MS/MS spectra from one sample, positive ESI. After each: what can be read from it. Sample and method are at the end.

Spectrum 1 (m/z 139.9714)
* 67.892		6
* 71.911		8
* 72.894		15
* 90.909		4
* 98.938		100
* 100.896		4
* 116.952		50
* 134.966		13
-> Likely inorganic or metal-containing ion. Estimated probability 0.80. Elutes at 577 s.

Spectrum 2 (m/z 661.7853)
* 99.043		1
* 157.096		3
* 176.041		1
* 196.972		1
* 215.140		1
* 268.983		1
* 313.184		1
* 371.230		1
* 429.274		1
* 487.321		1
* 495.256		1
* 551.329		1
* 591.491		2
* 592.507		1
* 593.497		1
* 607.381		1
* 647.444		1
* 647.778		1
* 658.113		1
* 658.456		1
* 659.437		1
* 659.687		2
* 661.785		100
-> Likely inorganic or metal-containing ion. This scan alone may not settle the call. Estimated probability 0.78. Elutes at 538 s.

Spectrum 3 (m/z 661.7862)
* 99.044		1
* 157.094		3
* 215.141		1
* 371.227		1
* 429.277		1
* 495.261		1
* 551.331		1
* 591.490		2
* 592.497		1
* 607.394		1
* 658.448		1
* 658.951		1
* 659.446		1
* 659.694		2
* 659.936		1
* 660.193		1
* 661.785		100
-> Likely inorganic or metal-containing ion. This scan alone may not settle the call. Estimated probability 0.78. Elutes at 539 s.

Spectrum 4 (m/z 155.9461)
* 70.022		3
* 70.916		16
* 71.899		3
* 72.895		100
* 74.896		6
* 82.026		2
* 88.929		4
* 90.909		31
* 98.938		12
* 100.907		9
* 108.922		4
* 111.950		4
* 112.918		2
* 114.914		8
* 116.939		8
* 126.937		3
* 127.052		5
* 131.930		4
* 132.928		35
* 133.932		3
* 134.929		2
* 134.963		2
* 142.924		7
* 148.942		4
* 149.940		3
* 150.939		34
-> Likely inorganic or metal-containing ion. Estimated probability 0.80. Elutes at 570 s.

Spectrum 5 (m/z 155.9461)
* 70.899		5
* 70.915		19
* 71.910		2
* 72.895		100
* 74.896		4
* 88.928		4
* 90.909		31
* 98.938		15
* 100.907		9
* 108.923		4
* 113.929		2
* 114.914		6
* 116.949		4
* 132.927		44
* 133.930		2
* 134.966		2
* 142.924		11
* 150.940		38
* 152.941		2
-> Likely inorganic or metal-containing ion. Estimated probability 0.80. Elutes at 573 s.

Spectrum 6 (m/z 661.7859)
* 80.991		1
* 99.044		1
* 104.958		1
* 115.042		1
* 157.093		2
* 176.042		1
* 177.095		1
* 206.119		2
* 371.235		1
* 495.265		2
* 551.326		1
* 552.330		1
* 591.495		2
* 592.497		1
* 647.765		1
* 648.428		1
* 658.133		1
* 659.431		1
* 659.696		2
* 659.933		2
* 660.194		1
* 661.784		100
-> Likely inorganic or metal-containing ion. This scan alone may not settle the call. Estimated probability 0.78. Elutes at 534 s.

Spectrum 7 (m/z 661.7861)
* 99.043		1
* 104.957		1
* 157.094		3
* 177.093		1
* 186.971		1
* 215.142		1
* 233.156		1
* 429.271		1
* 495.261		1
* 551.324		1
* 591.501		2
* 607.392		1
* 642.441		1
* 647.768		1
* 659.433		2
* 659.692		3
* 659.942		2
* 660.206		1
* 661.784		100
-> Likely inorganic or metal-containing ion. This scan alone may not settle the call. Estimated probability 0.78. Elutes at 533 s.

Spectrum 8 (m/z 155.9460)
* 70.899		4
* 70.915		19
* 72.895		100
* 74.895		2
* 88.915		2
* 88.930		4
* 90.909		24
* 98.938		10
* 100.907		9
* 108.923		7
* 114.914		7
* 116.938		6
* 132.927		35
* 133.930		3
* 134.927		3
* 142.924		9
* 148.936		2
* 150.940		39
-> Likely inorganic or metal-containing ion. Estimated probability 0.80. Elutes at 571 s.

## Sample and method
Sample origin: Paenibacillus
Mass spectrometer: impact HD
Run details: treatment: no additive; time: 96 h; material: bacterial culture extract; medium: Nutrient Broth
Study: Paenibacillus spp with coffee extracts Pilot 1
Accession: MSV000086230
